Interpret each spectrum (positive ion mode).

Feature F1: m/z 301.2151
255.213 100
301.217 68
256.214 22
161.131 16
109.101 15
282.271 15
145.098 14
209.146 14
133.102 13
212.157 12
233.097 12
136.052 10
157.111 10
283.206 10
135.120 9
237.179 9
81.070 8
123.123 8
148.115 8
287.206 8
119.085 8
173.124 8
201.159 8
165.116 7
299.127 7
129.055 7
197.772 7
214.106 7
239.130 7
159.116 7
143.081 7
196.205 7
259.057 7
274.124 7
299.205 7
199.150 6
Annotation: Composition C20H29O2+; not identified further. tR 6.5 min.

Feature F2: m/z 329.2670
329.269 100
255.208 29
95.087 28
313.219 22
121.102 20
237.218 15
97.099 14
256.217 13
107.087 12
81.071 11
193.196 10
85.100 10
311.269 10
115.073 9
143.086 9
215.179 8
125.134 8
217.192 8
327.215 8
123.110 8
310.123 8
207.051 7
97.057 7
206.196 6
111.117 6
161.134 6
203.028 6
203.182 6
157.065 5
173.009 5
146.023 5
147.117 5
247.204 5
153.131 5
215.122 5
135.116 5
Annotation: By mass alone: 121.102 C9H13+, 111.117 C8H15+. tR 6.7 min.

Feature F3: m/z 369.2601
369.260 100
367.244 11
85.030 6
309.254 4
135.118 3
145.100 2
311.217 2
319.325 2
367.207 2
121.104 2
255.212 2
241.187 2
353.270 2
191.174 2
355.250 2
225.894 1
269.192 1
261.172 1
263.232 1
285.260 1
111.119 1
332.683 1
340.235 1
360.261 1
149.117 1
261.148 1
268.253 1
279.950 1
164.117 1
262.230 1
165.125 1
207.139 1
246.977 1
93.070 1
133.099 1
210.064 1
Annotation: Composition C19H38NaO5+; not identified further. This ion alone may not settle the call. tR 6.8 min.

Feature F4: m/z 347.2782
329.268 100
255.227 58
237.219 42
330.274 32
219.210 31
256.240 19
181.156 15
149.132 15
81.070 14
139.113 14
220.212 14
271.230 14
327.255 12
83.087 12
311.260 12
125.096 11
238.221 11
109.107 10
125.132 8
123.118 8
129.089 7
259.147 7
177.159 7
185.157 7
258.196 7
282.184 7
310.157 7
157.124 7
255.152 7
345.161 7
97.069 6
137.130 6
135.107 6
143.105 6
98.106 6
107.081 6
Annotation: Composition C19H39O5+; not identified further. tR 6.8 min.

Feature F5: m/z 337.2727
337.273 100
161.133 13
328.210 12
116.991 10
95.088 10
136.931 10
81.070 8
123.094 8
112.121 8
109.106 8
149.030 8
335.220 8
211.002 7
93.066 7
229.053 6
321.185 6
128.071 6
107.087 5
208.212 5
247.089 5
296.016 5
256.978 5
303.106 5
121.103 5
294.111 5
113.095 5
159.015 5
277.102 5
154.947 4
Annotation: Tentatively Pregnanetriol, CC(O)C1(O)CCC2C3CCC4CC(O)CCC4(C)C3CCC21C (C21H36O3, [M+H]+). tR 7.1 min.

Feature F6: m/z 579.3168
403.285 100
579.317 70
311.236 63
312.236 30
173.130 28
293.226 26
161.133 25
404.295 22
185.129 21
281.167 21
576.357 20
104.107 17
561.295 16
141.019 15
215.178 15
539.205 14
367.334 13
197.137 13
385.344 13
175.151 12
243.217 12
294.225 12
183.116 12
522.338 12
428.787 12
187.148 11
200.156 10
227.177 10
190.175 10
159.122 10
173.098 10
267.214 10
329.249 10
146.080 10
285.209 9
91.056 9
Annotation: Ion formula probably C31H47O10+. A better scan would help confirm this. tR 7.9 min.

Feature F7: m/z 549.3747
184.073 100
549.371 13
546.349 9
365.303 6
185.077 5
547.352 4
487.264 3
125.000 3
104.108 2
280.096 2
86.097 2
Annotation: A weak lead: LPC 20:2, C28H54NO7P, [M+H]+. What was isolated is the M+1 isotope of that ion. tR 8.0 min.

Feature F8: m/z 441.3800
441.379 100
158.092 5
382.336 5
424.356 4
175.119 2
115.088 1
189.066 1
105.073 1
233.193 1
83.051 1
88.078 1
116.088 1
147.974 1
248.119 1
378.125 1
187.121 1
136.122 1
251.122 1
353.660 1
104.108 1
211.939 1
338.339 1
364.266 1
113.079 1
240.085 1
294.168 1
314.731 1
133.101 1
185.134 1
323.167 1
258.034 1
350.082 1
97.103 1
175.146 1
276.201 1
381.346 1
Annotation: [M+H]+ of C24H48N4O3; a weak lead is CCCCCCCCCCCCCCCCCC(=O)NC(CCCN=C(N)N)C(=O)O or something close to it. tR 8.1 min.

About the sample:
Organism: Mus musculus
MS platform: maXis
Run details: extract: ethanol-water (9:1); treatment: high-fat diet; material: feces; time: 11 months; antibiotics: none; method: reverse phase C18, ESI positive, maXis Impact HD; strain: C57Bl/6; health: SI, NASH, obese
Project: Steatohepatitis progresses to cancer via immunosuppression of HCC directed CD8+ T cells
